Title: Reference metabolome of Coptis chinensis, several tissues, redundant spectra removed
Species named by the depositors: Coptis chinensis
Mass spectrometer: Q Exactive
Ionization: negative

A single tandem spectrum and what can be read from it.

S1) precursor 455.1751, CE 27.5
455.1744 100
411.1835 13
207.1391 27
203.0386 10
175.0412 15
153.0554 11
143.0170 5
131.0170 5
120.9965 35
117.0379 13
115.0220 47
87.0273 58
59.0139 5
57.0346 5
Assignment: Ranked ion formulas (unconfirmed): C22H31O8S- 0.79; C23H27N4O4S- 0.20. Assuming C22H31O8S-: fragment formulas: 411.1835 C21H31O6S-, 207.1391 C13H19O2-, 203.0386 C8H11O4S-, 175.0412 C10H7O3-, 153.0554 C8H9O3-, 143.0170 C6H7O2S-, 131.0170 C5H7O2S-, 120.9965 C3H5O3S-, 117.0379 C5H9OS-, 115.0220 C5H7OS-, 87.0273 C4H7S-, 59.0139 C2H3O2-, 57.0346 C3H5O-.
